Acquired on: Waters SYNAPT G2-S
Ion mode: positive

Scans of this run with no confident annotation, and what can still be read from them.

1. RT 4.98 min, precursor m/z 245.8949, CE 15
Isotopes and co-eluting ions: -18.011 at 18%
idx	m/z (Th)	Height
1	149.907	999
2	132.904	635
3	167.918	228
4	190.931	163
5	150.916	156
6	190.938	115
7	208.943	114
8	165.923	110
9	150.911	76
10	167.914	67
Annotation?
Likely inorganic or metal-containing ion. Confidence 0.80.

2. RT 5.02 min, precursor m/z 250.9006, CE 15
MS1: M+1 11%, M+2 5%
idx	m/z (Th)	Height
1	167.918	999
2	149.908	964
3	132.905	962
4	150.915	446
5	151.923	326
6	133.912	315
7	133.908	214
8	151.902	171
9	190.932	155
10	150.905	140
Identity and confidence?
Likely inorganic or metal-containing ion. Confidence 0.80.

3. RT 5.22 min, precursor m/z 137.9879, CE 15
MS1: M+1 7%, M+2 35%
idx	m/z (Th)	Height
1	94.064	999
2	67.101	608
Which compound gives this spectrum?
Likely inorganic or metal-containing ion. This scan alone may not settle the call. Confidence 0.78.

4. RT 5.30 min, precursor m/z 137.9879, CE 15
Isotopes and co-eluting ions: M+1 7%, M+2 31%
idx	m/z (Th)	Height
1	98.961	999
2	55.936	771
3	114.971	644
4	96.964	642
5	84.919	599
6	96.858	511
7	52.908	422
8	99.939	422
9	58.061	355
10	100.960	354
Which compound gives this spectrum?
Likely inorganic or metal-containing ion. This scan alone may not settle the call. Confidence 0.78.

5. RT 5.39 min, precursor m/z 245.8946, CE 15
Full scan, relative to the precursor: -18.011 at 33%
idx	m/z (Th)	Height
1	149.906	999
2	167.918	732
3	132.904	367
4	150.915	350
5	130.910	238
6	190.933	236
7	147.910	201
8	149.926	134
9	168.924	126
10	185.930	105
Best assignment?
Likely inorganic or metal-containing ion. Confidence 0.80.

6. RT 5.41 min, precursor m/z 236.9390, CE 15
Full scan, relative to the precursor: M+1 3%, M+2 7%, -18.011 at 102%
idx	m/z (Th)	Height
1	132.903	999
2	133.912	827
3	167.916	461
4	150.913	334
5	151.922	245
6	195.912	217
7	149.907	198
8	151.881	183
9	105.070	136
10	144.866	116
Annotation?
Likely inorganic or metal-containing ion. Confidence 0.80.

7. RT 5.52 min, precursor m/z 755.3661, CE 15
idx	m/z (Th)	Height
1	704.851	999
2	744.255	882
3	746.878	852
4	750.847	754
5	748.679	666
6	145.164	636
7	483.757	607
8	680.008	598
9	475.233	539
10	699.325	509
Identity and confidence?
Likely multiply charged ion. This ion alone may not settle the call. Confidence 0.90. The spectrum may be mixed.

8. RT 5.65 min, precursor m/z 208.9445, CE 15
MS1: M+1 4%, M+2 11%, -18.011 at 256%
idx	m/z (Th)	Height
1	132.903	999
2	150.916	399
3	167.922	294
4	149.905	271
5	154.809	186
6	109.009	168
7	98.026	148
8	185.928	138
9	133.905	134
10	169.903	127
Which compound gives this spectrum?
Likely inorganic or metal-containing ion. This scan alone may not settle the call. Confidence 0.78.

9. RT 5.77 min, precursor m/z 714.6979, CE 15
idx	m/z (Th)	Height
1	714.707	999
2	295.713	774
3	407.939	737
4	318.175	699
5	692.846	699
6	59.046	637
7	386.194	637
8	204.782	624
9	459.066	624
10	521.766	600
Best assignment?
Likely multiply charged ion. This ion alone may not settle the call. Confidence 0.90. The spectrum may be mixed.

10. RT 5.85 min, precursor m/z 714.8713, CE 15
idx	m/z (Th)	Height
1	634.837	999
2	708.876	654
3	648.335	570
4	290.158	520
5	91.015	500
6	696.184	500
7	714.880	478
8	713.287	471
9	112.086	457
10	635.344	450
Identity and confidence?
Likely multiply charged ion. This ion alone may not settle the call. Confidence 0.90. The spectrum may be mixed.

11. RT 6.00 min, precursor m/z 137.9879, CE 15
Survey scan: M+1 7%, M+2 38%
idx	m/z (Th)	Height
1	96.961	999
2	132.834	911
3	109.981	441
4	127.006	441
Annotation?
Likely inorganic or metal-containing ion. This scan alone may not settle the call. Confidence 0.78.

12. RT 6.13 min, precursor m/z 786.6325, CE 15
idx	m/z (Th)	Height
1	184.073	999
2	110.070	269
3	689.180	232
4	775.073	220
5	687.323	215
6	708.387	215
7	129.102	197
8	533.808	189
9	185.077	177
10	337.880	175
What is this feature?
Best ion formula, uncertain: C45H89NO7P+. This scan alone may not settle the call. Some main peaks are unassigned, so the spectrum may be mixed. The spectrum may be mixed.

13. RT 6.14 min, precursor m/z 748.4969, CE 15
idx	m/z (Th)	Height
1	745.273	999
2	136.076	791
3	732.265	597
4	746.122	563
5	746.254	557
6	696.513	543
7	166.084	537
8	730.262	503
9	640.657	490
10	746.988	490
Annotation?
Unknown. The spectrum may be mixed.

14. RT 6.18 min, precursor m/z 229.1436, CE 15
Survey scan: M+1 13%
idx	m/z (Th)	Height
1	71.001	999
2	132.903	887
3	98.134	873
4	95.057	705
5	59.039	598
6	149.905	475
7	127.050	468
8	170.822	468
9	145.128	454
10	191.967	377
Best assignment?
Best ion formula, uncertain: C12H21O4+. This scan alone may not settle the call. Some main peaks are unassigned, so the spectrum may be mixed.

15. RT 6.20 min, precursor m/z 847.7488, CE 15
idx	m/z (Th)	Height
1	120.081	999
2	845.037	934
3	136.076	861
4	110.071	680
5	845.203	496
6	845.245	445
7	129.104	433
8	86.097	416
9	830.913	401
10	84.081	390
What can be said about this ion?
Unassigned. The spectrum may be mixed.

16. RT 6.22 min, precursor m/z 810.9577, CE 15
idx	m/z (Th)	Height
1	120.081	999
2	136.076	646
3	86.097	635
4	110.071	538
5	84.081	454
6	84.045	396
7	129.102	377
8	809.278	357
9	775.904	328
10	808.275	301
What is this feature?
No confident match or formula. The spectrum may be mixed.

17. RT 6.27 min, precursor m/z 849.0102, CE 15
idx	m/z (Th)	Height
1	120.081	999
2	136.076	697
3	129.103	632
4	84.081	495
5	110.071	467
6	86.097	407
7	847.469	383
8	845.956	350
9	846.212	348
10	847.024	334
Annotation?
Likely multiply charged ion. This ion alone may not settle the call. Confidence 0.90. The spectrum may be mixed.

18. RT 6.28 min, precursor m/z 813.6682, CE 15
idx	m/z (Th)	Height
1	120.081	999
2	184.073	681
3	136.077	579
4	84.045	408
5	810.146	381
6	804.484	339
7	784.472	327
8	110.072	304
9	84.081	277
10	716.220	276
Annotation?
Unassigned. The spectrum may be mixed.

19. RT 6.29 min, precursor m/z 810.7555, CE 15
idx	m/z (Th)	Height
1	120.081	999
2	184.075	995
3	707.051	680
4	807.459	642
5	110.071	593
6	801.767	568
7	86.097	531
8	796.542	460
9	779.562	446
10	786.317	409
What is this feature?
Unassigned. The spectrum may be mixed.

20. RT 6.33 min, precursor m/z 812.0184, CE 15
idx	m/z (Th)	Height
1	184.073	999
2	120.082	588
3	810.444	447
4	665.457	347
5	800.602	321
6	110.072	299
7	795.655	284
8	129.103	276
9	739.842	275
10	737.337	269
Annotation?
Unassigned. The spectrum may be mixed.

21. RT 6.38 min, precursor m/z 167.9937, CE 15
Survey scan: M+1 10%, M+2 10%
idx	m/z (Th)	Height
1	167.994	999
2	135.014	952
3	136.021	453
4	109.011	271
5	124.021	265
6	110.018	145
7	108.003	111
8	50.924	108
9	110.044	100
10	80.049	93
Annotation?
Tentatively 2-Mercaptobenzothiazole, Sc1nc2ccccc2s1 (C7H5NS2, [M+H]+). This scan alone may not settle the call. Confidence 0.54.
Ranked candidates for C7H5NS2 [M+H]+: 2-Mercaptobenzothiazole, Sc1nc2ccccc2s1 (54%); none of these (46%)
Annotated peaks: 108.003: C6H4S+•; 109.011: C6H5S+ (CHNS lost); 124.021: C6H6NS+ (CS lost); 135.014: C7H5NS+•; 136.021: C7H6NS+ (S lost); 167.994: C7H6NS2+ precursor

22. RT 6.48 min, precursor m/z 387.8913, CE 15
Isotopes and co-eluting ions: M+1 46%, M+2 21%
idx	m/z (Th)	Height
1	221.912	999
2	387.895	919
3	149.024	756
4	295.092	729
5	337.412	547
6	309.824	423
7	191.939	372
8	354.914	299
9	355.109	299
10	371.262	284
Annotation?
Likely inorganic or metal-containing ion. This scan alone may not settle the call. Confidence 0.73.

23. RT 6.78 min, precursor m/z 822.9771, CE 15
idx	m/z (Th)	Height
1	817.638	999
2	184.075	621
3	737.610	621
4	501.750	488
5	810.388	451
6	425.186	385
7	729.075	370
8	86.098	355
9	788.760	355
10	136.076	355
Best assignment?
Unknown. The spectrum may be mixed.

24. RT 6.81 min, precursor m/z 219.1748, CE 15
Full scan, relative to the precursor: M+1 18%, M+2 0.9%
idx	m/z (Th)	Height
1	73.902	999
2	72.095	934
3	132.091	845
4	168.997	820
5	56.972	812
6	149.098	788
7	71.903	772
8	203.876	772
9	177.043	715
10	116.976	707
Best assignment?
Best ion formula, uncertain: C15H23O+. This scan alone may not settle the call. Some main peaks are unassigned, so the spectrum may be mixed.

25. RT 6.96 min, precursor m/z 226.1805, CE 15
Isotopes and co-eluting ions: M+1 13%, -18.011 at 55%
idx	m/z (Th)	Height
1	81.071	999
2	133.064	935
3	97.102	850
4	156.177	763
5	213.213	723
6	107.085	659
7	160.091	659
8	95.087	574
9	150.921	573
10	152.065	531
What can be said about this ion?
Best ion formula, uncertain: C13H24NO2+. This scan alone may not settle the call. Some main peaks are unassigned, so the spectrum may be mixed.

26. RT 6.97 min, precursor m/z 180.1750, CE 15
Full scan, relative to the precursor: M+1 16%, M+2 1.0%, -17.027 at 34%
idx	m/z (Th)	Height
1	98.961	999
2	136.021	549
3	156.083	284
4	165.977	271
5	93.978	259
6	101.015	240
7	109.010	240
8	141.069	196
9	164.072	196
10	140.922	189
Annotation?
Best ion formula, uncertain: C12H22N+. May be an in-source fragment. Some main peaks are unassigned, so the spectrum may be mixed.

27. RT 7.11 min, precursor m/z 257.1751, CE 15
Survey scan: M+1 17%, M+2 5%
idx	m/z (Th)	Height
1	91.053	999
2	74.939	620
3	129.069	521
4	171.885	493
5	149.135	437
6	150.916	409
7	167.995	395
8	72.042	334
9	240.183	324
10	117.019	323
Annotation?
Best ion formula, uncertain: C14H25O4+. This scan alone may not settle the call. Some main peaks are unassigned, so the spectrum may be mixed.

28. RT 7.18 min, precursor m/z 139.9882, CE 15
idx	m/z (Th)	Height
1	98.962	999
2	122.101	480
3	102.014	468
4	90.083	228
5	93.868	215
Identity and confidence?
Likely inorganic or metal-containing ion. This scan alone may not settle the call. Confidence 0.78. The spectrum may be mixed.

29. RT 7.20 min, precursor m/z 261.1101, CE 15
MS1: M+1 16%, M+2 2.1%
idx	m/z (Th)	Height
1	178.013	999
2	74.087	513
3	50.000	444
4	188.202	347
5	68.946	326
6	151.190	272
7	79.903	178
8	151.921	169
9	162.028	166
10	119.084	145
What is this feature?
No annotation.

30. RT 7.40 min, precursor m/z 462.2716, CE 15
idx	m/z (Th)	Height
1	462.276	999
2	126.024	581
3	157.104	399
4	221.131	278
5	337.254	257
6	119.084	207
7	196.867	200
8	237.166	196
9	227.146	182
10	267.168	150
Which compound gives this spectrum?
Not annotated.

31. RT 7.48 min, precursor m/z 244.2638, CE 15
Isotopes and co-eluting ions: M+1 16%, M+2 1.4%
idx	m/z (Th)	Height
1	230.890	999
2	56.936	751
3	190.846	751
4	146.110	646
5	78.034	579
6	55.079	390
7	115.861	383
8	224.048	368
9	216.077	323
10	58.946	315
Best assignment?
Best ion formula, uncertain: C15H34NO+. This scan alone may not settle the call. Some main peaks are unassigned, so the spectrum may be mixed.

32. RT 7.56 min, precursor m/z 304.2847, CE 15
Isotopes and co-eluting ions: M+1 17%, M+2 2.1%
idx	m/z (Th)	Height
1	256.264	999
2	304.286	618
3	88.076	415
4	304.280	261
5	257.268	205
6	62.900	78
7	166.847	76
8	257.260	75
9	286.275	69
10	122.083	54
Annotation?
Tentatively N,N-bis(2-hydroxyethyl)tridecan-1-amine oxide, CCCCCCCCCCCCC[N+]([O-])(CCO)CCO or a related isomer (C17H37NO3, [M+H]+). This scan alone may not settle the call. Confidence 0.62.
Ranked candidates for C17H37NO3 [M+H]+: N,N-bis(2-hydroxyethyl)tridecan-1-amine oxide, CCCCCCCCCCCCC[N+]([O-])(CCO)CCO (62%); none of these (38%)
Annotated peaks: 88.076: C4H10NO+; 256.264: C16H34NO+ (CH4O2 lost); 286.275: C17H36NO2+ (H2O lost); 304.286: C17H38NO3+ precursor

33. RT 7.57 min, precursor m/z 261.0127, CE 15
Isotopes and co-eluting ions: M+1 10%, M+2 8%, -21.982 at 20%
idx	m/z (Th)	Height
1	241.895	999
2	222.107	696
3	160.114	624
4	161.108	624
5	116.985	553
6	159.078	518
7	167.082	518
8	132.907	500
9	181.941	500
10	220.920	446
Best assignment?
Unassigned.

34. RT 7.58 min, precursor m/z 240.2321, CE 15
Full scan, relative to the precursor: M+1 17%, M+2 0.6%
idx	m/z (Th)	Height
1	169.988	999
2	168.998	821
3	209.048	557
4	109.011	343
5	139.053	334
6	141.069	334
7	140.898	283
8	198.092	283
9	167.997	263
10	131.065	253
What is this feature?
Ion formula C15H30NO+; adduct and structure open. May be an in-source fragment. Some main peaks are unassigned, so the spectrum may be mixed.
